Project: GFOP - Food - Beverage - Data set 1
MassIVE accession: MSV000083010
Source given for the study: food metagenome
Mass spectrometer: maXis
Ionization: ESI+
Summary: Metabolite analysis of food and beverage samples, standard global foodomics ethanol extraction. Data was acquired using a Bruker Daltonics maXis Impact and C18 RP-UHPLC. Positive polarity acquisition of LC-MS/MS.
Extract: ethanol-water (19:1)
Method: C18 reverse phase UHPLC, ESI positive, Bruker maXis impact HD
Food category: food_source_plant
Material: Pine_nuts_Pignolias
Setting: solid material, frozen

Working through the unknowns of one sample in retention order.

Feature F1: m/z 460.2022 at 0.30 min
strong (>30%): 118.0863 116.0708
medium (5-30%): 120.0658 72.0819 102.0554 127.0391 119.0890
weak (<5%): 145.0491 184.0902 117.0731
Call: By mass alone: 120.0658 C4H10NO3+, 118.0863 C5H12NO2+, 116.0708 C5H10NO2+, 102.0554 C4H8NO2+, 72.0819 C4H10N+. Tentative formulas, best first: C17H34NO13+, score 0.38.

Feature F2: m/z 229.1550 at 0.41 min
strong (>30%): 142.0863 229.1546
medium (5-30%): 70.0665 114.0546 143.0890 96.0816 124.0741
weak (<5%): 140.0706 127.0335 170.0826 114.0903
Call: [M]+ of C11H21N2O3; best candidate, uncertain: Tmap, CC(C(=O)N1CCCC1C(=O)[O-])[N+](C)(C)C.
Peaks:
  70.0665 C4H8N+
  96.0816 C6H10N+
  114.0546 C5H8NO2+
  140.0706 C7H10NO2+
  142.0863 C7H12NO2+
  170.0826 C8H12NO3+
  229.1546 C11H21N2O3+ (precursor)
Ranked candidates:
  Tmap, CC(C(=O)N1CCCC1C(=O)[O-])[N+](C)(C)C as [M]+ 0.68
  C[N+](C)(C)CCC(=O)N1CCCC1C(=O)O as [M]+ (in silico) 0.03
  other 0.29

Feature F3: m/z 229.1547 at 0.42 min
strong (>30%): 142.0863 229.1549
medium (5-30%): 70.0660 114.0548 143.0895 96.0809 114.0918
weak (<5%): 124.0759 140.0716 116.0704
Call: [M]+ of C11H21N2O3; best candidate, uncertain: Tmap, CC(C(=O)N1CCCC1C(=O)[O-])[N+](C)(C)C.
Peaks:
  70.0660 C4H8N+
  96.0809 C6H10N+
  114.0548 C5H8NO2+
  114.0918 C6H12NO+
  124.0759 C7H10NO+
  140.0716 C7H10NO2+
  142.0863 C7H12NO2+
  229.1549 C11H21N2O3+ (precursor)
Ranked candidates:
  Tmap, CC(C(=O)N1CCCC1C(=O)[O-])[N+](C)(C)C as [M]+ 0.68
  C[N+](C)(C)CCC(=O)N1CCCC1C(=O)O as [M]+ (in silico) 0.03
  other 0.29

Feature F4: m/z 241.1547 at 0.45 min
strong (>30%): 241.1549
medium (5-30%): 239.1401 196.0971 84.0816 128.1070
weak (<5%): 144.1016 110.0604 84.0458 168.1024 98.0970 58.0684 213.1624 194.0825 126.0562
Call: The ion is C12H21N2O3+.
Peaks:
  84.0458 C4H6NO+
  84.0816 C5H10N+
  98.0970 C6H12N+
  110.0604 C6H8NO+
  126.0562 C6H8NO2+
  128.1070 C7H14NO+
  144.1016 C7H14NO2+
  168.1024 C9H14NO2+
  196.0971 C10H14NO3+
  241.1549 C12H21N2O3+ (precursor)

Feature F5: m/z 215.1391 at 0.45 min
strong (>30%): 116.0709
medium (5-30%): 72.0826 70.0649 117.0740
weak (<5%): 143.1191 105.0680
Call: [M+H]+ of C10H18N2O3; probably Valylproline, CC(C)C(N)C(=O)N1CCCC1C(=O)O or a near isomer.
Peaks:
  70.0649 C4H8N+
  116.0709 C5H10NO2+
  143.1191 C7H15N2O+
Ranked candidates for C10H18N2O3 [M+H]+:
  Valylproline, CC(C)C(N)C(=O)N1CCCC1C(=O)O 0.76
  other 0.24

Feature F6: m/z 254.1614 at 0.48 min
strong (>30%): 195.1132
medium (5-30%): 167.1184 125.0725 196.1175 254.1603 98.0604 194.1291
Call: [M+H]+ of C11H19N5O2; a weak lead is Verpacamide A, NC(N)=NCCCC1NC(=O)C2CCCN2C1=O or something close to it. Likely class: Carboxylic acids and derivatives.
Peaks:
  98.0604 C5H8NO+
  125.0725 C6H9N2O+
  167.1184 C9H15N2O+
  194.1291 C10H16N3O+
  195.1132 C10H15N2O2+
  254.1603 C11H20N5O2+ (precursor)
Ranked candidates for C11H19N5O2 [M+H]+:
  Verpacamide A, NC(N)=NCCCC1NC(=O)C2CCCN2C1=O 0.58
  other 0.42

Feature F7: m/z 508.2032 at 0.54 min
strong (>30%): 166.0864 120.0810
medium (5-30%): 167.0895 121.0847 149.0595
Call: Tentative composition C21H34NO13+. Another ion of the same compound would help confirm this.
Peaks:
  120.0810 C8H10N+
  149.0595 C9H9O2+
  166.0864 C9H12NO2+

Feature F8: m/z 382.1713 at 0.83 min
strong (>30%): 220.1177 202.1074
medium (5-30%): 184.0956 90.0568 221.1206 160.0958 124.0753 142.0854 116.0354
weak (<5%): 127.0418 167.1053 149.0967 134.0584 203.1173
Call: [M+H]+ of C15H27NO10; a weak lead is CC(C)(COC1OC(CO)C(O)C(O)C1O)C(O)C(=O)NCCC(=O)O or something close to it.
Peaks:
  116.0354 C4H6NO3+
  124.0753 C7H10NO+
  142.0854 C7H12NO2+
  149.0967 C10H13O+
  202.1074 C9H16NO4+
  220.1177 C9H18NO5+
Ranked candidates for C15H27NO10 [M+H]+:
  CC(C)(COC1OC(CO)C(O)C(O)C1O)C(O)C(=O)NCCC(=O)O 0.24
  other 0.76

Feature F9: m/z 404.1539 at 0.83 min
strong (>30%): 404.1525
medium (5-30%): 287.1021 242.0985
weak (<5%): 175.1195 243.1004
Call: C15H27NNaO10+; most likely C15H27NO10 as [M+Na]+. No structure assigned. A better scan would help confirm this.
Peaks:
  287.1021 C12H17NO7+•
  404.1525 C15H27NNaO10+ (precursor)
Ranked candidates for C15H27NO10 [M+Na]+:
  CC(C)(COC1OC(CO)C(O)C(O)C1O)C(O)C(=O)NCCC(=O)O 0.15
  other 0.85

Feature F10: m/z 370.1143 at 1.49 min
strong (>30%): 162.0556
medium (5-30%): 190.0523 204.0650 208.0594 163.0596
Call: Tentative composition C16H20NO9+.
Peaks:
  162.0556 C9H8NO2+
  204.0650 C11H10NO3+
  208.0594 C10H10NO4+

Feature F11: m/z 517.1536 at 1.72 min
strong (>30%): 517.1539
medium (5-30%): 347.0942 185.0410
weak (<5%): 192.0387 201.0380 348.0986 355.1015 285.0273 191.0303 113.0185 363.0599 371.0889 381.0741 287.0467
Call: C20H30NaO14+; most likely C20H30O14 as [M+Na]+. No structure assigned. Another ion of the same compound would help confirm this.
Peaks:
  192.0387 C8H9NaO4+•
  201.0380 C6H10NaO6+
  347.0942 C12H20NaO10+
  355.1015 C14H20NaO9+
  517.1539 C20H30NaO14+ (precursor)

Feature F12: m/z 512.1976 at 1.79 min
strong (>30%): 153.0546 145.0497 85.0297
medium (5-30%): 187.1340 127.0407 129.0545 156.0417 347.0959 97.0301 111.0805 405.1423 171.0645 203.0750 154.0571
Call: C20H34NO14+; most likely C20H30O14 as [M+NH4]+. No structure assigned.
Peaks:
  85.0297 C4H5O2+
  111.0805 C7H11O+
  129.0545 C6H9O3+
  145.0497 C6H9O4+
  153.0546 C8H9O3+
  156.0417 C7H8O4+•
  171.0645 C8H11O4+
  187.1340 C10H19O3+
  203.0750 C15H9N+•
  347.0959 C14H19O10+
  405.1423 C17H25O11+

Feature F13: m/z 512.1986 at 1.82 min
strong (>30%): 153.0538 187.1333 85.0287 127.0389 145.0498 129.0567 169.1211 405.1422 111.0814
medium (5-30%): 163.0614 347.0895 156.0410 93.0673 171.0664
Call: By mass alone: 111.0814 C7H11O+, 85.0287 C4H5O2+.

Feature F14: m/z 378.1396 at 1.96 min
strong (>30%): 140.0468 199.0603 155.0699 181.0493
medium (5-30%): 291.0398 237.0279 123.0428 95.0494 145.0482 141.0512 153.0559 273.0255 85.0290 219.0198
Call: [M+NH4]+ of C15H20O10; probably Glucosyringic acid, COc1cc(C(=O)O)cc(OC)c1OC1OC(CO)C(O)C(O)C1O or a near isomer. Likely class: Tannins.
Peaks:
  85.0290 C4H5O2+
  95.0494 C6H7O+
  140.0468 C7H8O3+•
  153.0559 C8H9O3+
  155.0699 C8H11O3+
  181.0493 C9H9O4+
  199.0603 C9H11O5+
Ranked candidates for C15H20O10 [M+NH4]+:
  Glucosyringic acid, COc1cc(C(=O)O)cc(OC)c1OC1OC(CO)C(O)C(O)C1O 0.23
  Benzoic acid + 1O, 2MeO, O-Hex, COc1cc(C(=O)OC2OC(CO)C(O)C(O)C2O)cc(OC)c1O 0.12
  other 0.65

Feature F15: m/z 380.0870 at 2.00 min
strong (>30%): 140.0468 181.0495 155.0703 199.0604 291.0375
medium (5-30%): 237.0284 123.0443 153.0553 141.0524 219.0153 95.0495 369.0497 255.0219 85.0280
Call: Tentative formulas, best first: C15H20NNaO7P+, score 0.37.

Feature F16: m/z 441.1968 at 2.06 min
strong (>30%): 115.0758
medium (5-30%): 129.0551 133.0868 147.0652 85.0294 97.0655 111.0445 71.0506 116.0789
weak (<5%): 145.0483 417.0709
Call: C18H33O12+; most likely C18H32O12 as [M+H]+. No structure assigned.
Peaks:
  71.0506 C4H7O+
  85.0294 C4H5O2+
  97.0655 C6H9O+
  111.0445 C6H7O2+
  115.0758 C6H11O2+
  129.0551 C6H9O3+
  133.0868 C6H13O3+
  147.0652 C6H11O4+

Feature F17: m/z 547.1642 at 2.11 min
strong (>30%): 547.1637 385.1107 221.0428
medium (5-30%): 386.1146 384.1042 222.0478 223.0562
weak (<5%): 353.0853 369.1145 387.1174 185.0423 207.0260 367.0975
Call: C21H32NaO15+; most likely C21H32O15 as [M+Na]+. No structure assigned. Likely class: Organooxygen compounds.
Peaks:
  185.0423 C6H10NaO5+
  221.0428 C9H10NaO5+
  353.0853 C14H18NaO9+
  369.1145 C15H22NaO9+
  384.1042 C15H21NaO10+•
  385.1107 C15H22NaO10+
  547.1637 C21H32NaO15+ (precursor)
Ranked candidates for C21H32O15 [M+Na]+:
  COc1cc(OC2OC(CO)C(O)C(O)C2O)c(OC)c(OC)c1OC1OC(CO)C(O)C(O)C1O (in silico) 0.05
  COc1cc(OC)c(OC2OC(CO)C(O)C(O)C2O)c(OC)c1OC1OC(CO)C(O)C(O)C1O (in silico) 0.05
  COc1cc(OC2OC(CO)C(O)C(O)C2O)c(OC2OC(CO)C(O)C(O)C2O)c(OC)c1OC (in silico) 0.03
  other 0.87

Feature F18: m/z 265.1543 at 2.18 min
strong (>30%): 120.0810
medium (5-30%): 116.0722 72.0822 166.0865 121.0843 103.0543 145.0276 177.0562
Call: C14H21N2O3+; most likely C14H20N2O3 as [M+H]+. No structure assigned.
Peaks:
  72.0822 C4H10N+
  103.0543 C8H7+
  116.0722 C5H10NO2+
  120.0810 C8H10N+
  145.0276 C9H5O2+
  166.0865 C9H12NO2+
  177.0562 C10H9O3+
Ranked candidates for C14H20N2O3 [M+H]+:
  Valylphenylalanine, CC(C)C(N)C(=O)NC(Cc1ccccc1)C(=O)O 0.10
  other 0.90

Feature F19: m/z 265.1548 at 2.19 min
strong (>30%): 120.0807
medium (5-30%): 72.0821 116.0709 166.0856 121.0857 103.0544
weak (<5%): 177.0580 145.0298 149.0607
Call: C14H21N2O3+; most likely C14H20N2O3 as [M+H]+. No structure assigned. Likely class: Carboxylic acids and derivatives.
Peaks:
  72.0821 C4H10N+
  103.0544 C8H7+
  116.0709 C5H10NO2+
  120.0807 C8H10N+
  145.0298 C9H5O2+
  166.0856 C9H12NO2+
Ranked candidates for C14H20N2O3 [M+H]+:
  Valylphenylalanine, CC(C)C(N)C(=O)NC(Cc1ccccc1)C(=O)O 0.10
  other 0.90

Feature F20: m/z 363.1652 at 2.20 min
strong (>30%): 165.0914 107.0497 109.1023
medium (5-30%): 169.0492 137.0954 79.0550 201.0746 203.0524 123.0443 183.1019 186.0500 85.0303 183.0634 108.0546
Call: C16H27O9+; most likely C16H26O9 as [M+H]+. No structure assigned.
Peaks:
  79.0550 C6H7+
  107.0497 C7H7O+
  109.1023 C8H13+
  123.0443 C7H7O2+
  137.0954 C9H13O+
  165.0914 C10H13O2+
  169.0492 C8H9O4+
  183.1019 C10H15O3+

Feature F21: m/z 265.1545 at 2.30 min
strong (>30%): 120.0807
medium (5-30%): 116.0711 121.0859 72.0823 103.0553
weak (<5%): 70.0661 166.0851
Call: [M+H]+ of C14H20N2O3; probably Phenylalanylvaline, CC(C)C(NC(=O)C(N)Cc1ccccc1)C(=O)O or a near isomer. Likely class: Carboxylic acids and derivatives.
Peaks:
  103.0553 C8H7+
  116.0711 C5H10NO2+
  120.0807 C8H10N+
Ranked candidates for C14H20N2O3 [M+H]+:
  Phenylalanylvaline, CC(C)C(NC(=O)C(N)Cc1ccccc1)C(=O)O 0.76
  other 0.24

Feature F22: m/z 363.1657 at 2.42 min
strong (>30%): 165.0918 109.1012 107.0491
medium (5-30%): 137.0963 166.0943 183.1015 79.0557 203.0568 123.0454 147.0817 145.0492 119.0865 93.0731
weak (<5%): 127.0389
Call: C16H27O9+; most likely C16H26O9 as [M+H]+. No structure assigned.
Peaks:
  79.0557 C6H7+
  107.0491 C7H7O+
  109.1012 C8H13+
  119.0865 C9H11+
  123.0454 C7H7O2+
  127.0389 C6H7O3+
  137.0963 C9H13O+
  145.0492 C6H9O4+
  147.0817 C10H11O+
  165.0918 C10H13O2+
  183.1015 C10H15O3+
  203.0568 C8H11O6+

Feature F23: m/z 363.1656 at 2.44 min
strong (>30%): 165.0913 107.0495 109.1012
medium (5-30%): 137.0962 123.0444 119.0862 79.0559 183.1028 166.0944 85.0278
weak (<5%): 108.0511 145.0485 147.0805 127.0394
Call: C16H27O9+; most likely C16H26O9 as [M+H]+. No structure assigned.
Peaks:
  85.0278 C4H5O2+
  107.0495 C7H7O+
  109.1012 C8H13+
  119.0862 C9H11+
  123.0444 C7H7O2+
  127.0394 C6H7O3+
  137.0962 C9H13O+
  147.0805 C10H11O+
  165.0913 C10H13O2+
  183.1028 C10H15O3+

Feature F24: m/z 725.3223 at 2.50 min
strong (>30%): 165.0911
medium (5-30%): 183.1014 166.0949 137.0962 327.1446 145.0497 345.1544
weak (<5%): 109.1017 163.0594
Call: No annotation.

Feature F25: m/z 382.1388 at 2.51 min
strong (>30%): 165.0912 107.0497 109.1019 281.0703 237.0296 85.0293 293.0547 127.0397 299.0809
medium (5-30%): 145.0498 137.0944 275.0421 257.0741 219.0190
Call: By mass alone: 109.1019 C8H13+, 85.0293 C4H5O2+.

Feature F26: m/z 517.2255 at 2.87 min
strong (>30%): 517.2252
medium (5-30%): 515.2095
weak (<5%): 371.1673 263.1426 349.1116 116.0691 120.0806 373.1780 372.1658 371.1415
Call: Mass differences fit C6H10O4 to 371.1673. By mass alone: 120.0806 C8H10N+.

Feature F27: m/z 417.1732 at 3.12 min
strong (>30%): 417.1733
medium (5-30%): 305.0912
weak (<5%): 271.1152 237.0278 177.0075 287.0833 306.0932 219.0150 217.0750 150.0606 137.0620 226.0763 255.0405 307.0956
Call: Tentative composition C17H30NaO10+. Another ion of the same compound would help confirm this.

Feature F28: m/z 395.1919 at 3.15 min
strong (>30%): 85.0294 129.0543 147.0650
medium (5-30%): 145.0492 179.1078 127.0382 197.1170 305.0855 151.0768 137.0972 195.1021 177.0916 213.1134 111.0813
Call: C17H31O10+; most likely C17H30O10 as [M+H]+. No structure assigned.
Peaks:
  85.0294 C4H5O2+
  111.0813 C7H11O+
  127.0382 C6H7O3+
  129.0543 C6H9O3+
  137.0972 C9H13O+
  145.0492 C6H9O4+
  147.0650 C6H11O4+
  151.0768 C9H11O2+
  177.0916 C11H13O2+
  179.1078 C11H15O2+
  195.1021 C11H15O3+
  197.1170 C11H17O3+
  213.1134 C11H17O4+
Ranked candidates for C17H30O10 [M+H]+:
  C=C(C)CCOC1OC(COC2OC(C)C(O)C(O)C2O)C(O)C(O)C1O (in silico) 0.10
  C=C(C)CCOC1OC(CO)C(OC2OC(C)C(O)C(O)C2O)C(O)C1O 0.09
  C=C(C)CCOC1OC(CO)C(O)C(O)C1OC1OC(C)C(O)C(O)C1O (in silico) 0.05
  other 0.76

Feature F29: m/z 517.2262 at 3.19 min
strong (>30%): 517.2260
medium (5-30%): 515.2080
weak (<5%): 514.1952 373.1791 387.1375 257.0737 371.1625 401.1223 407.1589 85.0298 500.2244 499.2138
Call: Mass differences fit H2O to 499.2138. By mass alone: 85.0298 C4H5O2+.
